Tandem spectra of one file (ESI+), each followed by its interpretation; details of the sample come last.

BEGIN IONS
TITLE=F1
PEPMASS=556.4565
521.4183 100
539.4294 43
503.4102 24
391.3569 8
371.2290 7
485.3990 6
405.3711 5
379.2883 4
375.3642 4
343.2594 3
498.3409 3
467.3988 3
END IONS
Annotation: Losses from the precursor: NH3 to 539.4294, H2O + NH3 to 521.4183. Tentative formulas, best first: C32H62NO6+ 0.88. Top candidate: [M+NH4]+ of C32H58O6. Under C32H62NO6+: main product ions: 539.4294 C32H59O6+, 521.4183 C32H57O5+, 503.4102 C32H55O4+, 485.3990 C32H53O3+, 405.3711 C27H49O2+, 391.3569 C26H47O2+. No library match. RT 1.4 min.

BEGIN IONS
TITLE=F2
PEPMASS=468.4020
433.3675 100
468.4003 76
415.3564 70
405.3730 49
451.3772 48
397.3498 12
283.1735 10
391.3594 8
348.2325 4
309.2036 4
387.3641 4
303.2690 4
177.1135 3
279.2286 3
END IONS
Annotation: Tentative formulas, best first: C28H54NO4+ 0.58. Under C28H54NO4+: main product ions: 451.3772 C28H51O4+, 433.3675 C28H49O3+, 415.3564 C28H47O2+, 405.3730 C27H49O2+, 391.3594 C26H47O2+. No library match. RT 2.7 min.

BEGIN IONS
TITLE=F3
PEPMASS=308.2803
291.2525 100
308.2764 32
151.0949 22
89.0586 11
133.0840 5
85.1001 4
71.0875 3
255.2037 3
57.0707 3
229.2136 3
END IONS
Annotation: Ion formula probably C16H38NO4+. The call may need more than this one scan. Confidence 0.64. RT 1.3 min.
Candidates for C16H34O4 [M+NH4]+, with the chance of each: 2-[2-(2-decoxyethoxy)ethoxy]ethanol, CCCCCCCCCCOCCOCCOCCO 0.21; 2-[2-(2-decan-2-yloxyethoxy)ethoxy]ethanol, CCCCCCCCC(C)OCCOCCOCCO 0.10; none of these 0.69
Annotated peaks: 291.2525 = C16H35O4+ loss of NH3; 308.2764 = precursor

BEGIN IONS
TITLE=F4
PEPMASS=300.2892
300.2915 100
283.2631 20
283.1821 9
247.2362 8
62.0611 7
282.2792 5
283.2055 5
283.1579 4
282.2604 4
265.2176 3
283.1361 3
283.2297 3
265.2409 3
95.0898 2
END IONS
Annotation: [M+H]+ of C18H37NO2; probably Palmitoylethanolamide, CCCCCCCCCCCCCCCC(=O)NCCO or a near isomer. RT 2.3 min.

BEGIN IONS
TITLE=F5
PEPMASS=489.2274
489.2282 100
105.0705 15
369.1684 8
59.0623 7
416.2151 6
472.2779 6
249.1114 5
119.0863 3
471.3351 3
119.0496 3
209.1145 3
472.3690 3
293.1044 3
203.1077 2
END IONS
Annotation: Fragments with one fitting formula: 119.0863 C9H11+, 105.0705 C8H9+. No confident formula. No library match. RT 1.5 min.

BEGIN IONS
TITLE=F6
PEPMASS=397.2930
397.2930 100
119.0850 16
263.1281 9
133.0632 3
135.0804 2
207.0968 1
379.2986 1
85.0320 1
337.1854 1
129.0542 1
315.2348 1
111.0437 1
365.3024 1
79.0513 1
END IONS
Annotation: Likely formula C21H42O5 ([M+Na]+, ion C21H42NaO5+). This ion alone may not settle the call. Confidence 0.89. RT 2.6 min.
Annotated peaks: 111.0437 = C6H7O2+; 119.0850 = C9H11+; 129.0542 = C6H9O3+; 135.0804 = C9H11O+; 397.2930 = precursor

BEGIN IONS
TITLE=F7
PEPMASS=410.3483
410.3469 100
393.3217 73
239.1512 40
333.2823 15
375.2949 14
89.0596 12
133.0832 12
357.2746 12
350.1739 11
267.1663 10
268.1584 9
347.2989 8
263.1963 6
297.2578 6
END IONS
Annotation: Losses from the precursor: NH3 to 393.3217. Fragments with one fitting formula: 89.0596 C4H9O2+. Possible markers: 89.0596 (polyethylene glycol unit). No confident formula. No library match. RT 1.5 min.

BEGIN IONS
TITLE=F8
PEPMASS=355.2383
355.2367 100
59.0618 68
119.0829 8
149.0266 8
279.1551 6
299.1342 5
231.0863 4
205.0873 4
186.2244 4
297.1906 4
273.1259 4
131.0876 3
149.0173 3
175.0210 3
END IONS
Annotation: Ion formula probably C22H31N2O2+. RT 1.3 min.

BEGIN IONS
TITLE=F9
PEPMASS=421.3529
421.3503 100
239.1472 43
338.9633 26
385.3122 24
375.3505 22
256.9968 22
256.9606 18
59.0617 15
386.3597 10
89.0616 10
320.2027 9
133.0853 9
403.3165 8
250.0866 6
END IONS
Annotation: Ion formula C23H49O6+; adduct and structure open. This ion alone may not settle the call. RT 2.1 min.

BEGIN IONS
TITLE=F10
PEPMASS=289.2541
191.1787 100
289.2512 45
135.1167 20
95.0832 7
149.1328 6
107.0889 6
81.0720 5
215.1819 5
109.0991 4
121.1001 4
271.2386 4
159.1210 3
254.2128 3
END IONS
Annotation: Tentative formulas, best first: C20H33O+ 0.58. Under C20H33O+: assigned ions: 191.1787 C14H23+, 149.1328 C11H17+, 135.1167 C10H15+. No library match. RT 2.1 min.

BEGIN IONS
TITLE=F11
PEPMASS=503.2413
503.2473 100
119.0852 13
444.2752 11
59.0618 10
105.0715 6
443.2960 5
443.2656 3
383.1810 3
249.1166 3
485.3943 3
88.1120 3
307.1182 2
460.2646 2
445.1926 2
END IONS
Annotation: Fragments with one fitting formula: 119.0852 C9H11+, 88.1120 C5H14N+. No confident formula. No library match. RT 1.7 min.

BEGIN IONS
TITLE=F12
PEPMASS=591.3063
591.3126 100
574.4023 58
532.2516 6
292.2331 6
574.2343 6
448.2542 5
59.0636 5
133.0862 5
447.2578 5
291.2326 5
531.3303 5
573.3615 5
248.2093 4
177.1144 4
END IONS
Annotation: Fragments with one fitting formula: 133.0862 C6H13O3+. No confident formula. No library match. RT 1.4 min.

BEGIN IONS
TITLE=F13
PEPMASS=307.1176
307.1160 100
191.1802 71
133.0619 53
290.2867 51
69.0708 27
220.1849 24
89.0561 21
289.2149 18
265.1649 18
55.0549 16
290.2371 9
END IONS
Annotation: Fragments with one fitting formula: 69.0708 C5H9+, 55.0549 C4H7+. No confident formula. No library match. RT 2.1 min.

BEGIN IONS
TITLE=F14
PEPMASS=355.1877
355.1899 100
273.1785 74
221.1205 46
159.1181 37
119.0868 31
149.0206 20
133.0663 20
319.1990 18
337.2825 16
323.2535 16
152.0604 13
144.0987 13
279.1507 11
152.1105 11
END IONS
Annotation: Ion formula probably C20H28NaO4+. RT 1.4 min.

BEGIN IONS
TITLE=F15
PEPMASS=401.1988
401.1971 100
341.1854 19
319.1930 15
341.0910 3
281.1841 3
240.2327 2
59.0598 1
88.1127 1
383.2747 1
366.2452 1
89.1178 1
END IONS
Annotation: Fragments with one fitting formula: 88.1127 C5H14N+, 59.0598 C2H7N2+. No confident formula. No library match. RT 1.9 min.

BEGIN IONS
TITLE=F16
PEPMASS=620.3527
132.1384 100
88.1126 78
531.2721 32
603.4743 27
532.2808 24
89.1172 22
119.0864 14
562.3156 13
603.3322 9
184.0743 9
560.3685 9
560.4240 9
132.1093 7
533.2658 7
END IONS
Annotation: Fragments with one fitting formula: 132.1384 C7H18NO+, 119.0864 C9H11+, 88.1126 C5H14N+. No confident formula. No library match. RT 2.2 min.

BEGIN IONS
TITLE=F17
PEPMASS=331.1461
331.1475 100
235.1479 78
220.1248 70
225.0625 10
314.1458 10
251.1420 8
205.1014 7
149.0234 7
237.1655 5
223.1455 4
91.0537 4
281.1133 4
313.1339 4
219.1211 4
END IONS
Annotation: Tentative formulas, best first: C18H20FN2O3+ 0.62. Top candidate: [M+H]+ of C18H19FN2O3. Under C18H20FN2O3+: assigned ions: 313.1339 C18H18FN2O2+, 251.1420 C18H19O+, 235.1479 C15H20FO+, 149.0234 C8H5O3+, 91.0537 C7H7+. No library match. RT 2.4 min.

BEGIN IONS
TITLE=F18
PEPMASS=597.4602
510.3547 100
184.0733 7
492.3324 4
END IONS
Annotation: Tentative formulas, best first: C30H66N2O7P+ 0.10. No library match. RT 2.0 min.

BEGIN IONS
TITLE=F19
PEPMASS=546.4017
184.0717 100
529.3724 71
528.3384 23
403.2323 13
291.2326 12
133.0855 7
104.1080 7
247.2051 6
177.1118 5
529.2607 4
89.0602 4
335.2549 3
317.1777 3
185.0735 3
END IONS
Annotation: Losses from the precursor: NH3 to 529.3724. Fragments with one fitting formula: 104.1080 C5H14NO+. No confident formula. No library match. RT 1.4 min.

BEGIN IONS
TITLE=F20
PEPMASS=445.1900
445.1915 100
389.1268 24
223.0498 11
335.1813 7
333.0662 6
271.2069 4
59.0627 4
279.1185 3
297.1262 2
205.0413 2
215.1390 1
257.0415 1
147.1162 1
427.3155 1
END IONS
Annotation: Losses from the precursor: C4H8 to 389.1268. Fragments with one fitting formula: 147.1162 C11H15+. No confident formula. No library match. RT 1.6 min.

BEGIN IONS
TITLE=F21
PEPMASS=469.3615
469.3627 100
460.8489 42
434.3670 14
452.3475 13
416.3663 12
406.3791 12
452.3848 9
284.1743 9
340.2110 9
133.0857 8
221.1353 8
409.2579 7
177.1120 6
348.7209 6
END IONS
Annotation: No confident formula. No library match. RT 3.0 min.

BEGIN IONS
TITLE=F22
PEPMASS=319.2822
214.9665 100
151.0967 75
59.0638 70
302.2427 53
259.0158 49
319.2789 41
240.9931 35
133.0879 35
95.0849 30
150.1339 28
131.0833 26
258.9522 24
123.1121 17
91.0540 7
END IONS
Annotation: Fragments with one fitting formula: 95.0849 C7H11+, 91.0540 C7H7+. No confident formula. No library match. RT 1.8 min.

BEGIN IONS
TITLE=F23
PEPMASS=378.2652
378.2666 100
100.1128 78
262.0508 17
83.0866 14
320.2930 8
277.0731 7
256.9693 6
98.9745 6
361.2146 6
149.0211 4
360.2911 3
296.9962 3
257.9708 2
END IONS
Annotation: Ion formula probably C22H36NO4+. This scan alone may not settle the call. Confidence 0.80. RT 2.9 min.
Annotated peaks: 100.1128 = C6H14N+; 378.2666 = precursor

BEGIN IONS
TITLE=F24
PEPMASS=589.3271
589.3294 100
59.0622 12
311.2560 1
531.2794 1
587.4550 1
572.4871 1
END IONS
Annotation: Ion formula probably C35H45N2O6+. This ion alone may not settle the call. RT 2.3 min.

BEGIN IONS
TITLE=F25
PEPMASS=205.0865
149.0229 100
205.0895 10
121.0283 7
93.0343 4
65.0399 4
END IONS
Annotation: Tentatively Monobutyl phthalate, CCCCOC(=O)c1ccccc1C(=O)O (C12H14O4, [M+H-H2O]+). Class: Benzene and substituted derivatives. Confidence 0.60. RT 1.5 min.
Candidates for C12H14O4 [M+H-H2O]+, with the chance of each: Monobutyl phthalate, CCCCOC(=O)c1ccccc1C(=O)O 0.60; none of these 0.40
Annotated peaks: 121.0283 = C7H5O2+ loss of C5H8O; 149.0229 = C8H5O3+ loss of C4H8

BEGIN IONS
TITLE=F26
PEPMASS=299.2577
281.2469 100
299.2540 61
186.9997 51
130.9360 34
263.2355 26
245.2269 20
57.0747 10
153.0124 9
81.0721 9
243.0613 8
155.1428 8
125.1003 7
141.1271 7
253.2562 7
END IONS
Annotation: Losses from the precursor: H2O to 281.2469, 2 H2O to 263.2355, 3 H2O to 245.2269. No confident formula. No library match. RT 3.0 min.

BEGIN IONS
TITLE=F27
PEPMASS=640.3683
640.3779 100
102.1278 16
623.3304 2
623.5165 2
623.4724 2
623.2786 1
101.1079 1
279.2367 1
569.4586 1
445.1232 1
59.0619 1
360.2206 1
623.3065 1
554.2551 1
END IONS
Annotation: Fragments with one fitting formula: 102.1278 C6H16N+, 101.1079 C5H13N2+. No confident formula. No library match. RT 2.9 min.

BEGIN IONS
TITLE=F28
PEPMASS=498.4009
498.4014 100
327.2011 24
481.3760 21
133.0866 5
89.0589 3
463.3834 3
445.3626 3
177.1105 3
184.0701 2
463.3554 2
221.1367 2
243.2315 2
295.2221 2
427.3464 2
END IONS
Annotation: Ion formula probably C25H56NO8+. The call may need more than this one scan. Confidence 0.71. RT 1.3 min.
Candidates for C25H52O8 [M+NH4]+, with the chance of each: CCCCCCCCCCCOCCOCCOCCOCCOCCOCCOCCO 0.38; none of these 0.62
Annotated peaks: 89.0589 = C4H9O2+; 133.0866 = C6H13O3+; 243.2315 = C15H31O2+; 327.2011 = C14H31O8+ loss of C11H25N; 481.3760 = C25H53O8+ loss of NH3; 498.4014 = precursor

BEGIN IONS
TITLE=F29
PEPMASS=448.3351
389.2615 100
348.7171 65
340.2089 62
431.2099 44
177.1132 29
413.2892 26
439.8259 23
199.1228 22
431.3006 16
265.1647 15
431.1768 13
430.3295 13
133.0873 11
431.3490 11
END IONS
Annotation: Losses from the precursor: C3H9N to 389.2615. No confident formula. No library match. RT 1.7 min.

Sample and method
Organism: Homo sapiens
Clinical group: diabetic
Material: plasma
Neuropathy: present
Method: reversed-phase LC-MS positive mode QTOF
Data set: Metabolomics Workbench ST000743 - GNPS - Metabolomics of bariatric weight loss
